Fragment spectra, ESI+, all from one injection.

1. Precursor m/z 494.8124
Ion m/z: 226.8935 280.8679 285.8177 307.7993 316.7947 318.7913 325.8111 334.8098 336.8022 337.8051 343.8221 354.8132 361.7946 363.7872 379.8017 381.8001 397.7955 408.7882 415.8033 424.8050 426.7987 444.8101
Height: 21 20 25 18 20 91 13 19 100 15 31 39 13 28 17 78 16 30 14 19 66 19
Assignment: Reads as inorganic or metal-containing ion. Retention time: 10.9 min.

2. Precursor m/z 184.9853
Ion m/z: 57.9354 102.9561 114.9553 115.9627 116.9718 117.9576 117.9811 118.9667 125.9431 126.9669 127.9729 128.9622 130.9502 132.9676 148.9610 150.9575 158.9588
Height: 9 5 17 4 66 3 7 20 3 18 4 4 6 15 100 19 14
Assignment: Reads as inorganic or metal-containing ion. Retention time: 10.7 min.

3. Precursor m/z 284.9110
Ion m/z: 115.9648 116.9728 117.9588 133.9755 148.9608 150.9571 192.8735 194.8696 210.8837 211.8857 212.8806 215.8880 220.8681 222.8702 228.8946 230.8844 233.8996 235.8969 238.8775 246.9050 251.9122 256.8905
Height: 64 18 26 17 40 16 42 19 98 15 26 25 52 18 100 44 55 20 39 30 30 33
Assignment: Reads as inorganic or metal-containing ion. Retention time: 10.4 min.

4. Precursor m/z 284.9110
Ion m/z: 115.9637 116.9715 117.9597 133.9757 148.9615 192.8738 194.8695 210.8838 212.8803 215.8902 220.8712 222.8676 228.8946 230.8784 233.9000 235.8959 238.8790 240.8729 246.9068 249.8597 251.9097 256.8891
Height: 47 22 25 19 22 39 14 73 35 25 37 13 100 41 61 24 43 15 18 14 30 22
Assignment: Reads as inorganic or metal-containing ion. Retention time: 10.9 min.

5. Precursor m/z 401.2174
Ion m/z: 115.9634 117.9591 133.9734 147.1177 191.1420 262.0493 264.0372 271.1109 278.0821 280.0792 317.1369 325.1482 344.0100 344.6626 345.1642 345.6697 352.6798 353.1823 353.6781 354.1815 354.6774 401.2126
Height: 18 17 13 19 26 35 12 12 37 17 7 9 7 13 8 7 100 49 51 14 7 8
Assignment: Reads as metal adduct ion. Retention time: 11.4 min.

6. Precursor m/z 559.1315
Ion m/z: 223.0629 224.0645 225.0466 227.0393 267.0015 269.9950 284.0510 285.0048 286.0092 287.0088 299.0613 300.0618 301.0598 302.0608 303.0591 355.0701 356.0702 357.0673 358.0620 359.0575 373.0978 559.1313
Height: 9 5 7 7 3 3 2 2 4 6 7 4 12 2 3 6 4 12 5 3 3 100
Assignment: Reads as siloxane background ion. A better scan would help confirm this. Retention time: 8.5 min.

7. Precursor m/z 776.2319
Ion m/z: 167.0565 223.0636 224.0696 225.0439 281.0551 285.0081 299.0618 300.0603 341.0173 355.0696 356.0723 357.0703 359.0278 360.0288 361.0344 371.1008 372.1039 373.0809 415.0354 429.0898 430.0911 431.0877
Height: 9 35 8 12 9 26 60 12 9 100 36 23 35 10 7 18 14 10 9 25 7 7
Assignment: Reads as siloxane background ion. Retention time: 10.1 min.

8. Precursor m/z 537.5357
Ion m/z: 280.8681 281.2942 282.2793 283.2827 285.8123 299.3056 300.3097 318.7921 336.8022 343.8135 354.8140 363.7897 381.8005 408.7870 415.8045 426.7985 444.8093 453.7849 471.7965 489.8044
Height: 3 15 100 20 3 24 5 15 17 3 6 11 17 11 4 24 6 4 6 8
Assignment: [M+H]+ of C34H68N2O2; a weak lead is N-[2-(hexadecanoylamino)ethyl]hexadecanamide, CCCCCCCCCCCCCCCC(=O)NCCNC(=O)CCCCCCCCCCCCCCC or something close to it. Class: Fatty Acyls. Retention time: 11.3 min.
Possible structures for C34H68N2O2 [M+H]+ (probability): N-[2-(hexadecanoylamino)ethyl]hexadecanamide, CCCCCCCCCCCCCCCC(=O)NCCNC(=O)CCCCCCCCCCCCCCC: 0.66; something else: 0.34
Annotated peaks: 281.2942 C18H37N2+; 282.2793 C18H36NO+; 299.3056 C18H39N2O+

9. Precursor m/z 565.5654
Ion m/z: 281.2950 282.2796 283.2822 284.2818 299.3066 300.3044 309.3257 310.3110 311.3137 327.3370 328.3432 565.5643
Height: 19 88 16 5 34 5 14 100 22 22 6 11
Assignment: Likely N-[2-(hexadecanoylamino)ethyl]octadecanamide, CCCCCCCCCCCCCCCCCC(=O)NCCNC(=O)CCCCCCCCCCCCCCC or a close isomer (C36H72N2O2, [M+H]+). Class: Fatty Acyls. Retention time: 9.4 min.
Possible structures for C36H72N2O2 [M+H]+ (probability): N-[2-(hexadecanoylamino)ethyl]octadecanamide, CCCCCCCCCCCCCCCCCC(=O)NCCNC(=O)CCCCCCCCCCCCCCC: 0.73; something else: 0.27
Annotated peaks: 281.2950 C18H37N2+; 282.2796 C18H36NO+; 299.3066 C18H39N2O+; 309.3257 C20H41N2+; 310.3110 C20H40NO+; 327.3370 C20H43N2O+; 565.5643 precursor

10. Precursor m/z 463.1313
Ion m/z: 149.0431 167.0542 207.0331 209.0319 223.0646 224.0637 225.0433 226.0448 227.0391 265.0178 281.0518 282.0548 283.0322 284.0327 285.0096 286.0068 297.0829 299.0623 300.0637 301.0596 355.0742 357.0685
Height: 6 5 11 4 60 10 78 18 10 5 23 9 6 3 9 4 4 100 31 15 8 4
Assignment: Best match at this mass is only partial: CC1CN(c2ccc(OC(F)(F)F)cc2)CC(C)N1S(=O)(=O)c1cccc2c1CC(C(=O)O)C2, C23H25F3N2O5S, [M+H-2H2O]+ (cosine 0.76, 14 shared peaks). Retention time: 7.8 min.

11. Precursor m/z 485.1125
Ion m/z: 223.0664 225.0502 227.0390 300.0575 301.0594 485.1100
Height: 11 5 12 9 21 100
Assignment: Reads as siloxane background ion. A better scan would help confirm this. Retention time: 7.8 min.

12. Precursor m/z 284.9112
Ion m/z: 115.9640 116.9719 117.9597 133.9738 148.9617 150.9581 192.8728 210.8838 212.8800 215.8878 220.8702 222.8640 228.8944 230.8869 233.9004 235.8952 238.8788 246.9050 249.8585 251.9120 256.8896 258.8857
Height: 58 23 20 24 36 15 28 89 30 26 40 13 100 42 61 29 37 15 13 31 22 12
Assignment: Reads as inorganic or metal-containing ion. Retention time: 11.4 min.

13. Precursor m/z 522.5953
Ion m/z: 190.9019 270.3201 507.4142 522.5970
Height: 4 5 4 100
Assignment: Ion formula probably C36H76N+. Retention time: 9.2 min.

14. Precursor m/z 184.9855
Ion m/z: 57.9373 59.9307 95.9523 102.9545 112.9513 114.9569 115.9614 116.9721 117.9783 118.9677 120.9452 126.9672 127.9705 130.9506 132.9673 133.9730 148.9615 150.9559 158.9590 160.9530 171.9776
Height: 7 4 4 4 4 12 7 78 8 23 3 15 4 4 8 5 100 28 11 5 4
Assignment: Reads as inorganic or metal-containing ion. Retention time: 11.7 min.

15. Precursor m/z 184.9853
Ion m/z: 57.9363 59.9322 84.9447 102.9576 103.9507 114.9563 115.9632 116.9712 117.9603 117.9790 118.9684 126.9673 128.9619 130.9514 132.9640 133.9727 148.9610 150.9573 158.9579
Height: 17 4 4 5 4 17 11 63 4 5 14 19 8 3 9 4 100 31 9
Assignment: Reads as inorganic or metal-containing ion. Retention time: 11.2 min.

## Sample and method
Instrument: impact
Method: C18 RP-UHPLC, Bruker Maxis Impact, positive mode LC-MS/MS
Run type: blank
Accession: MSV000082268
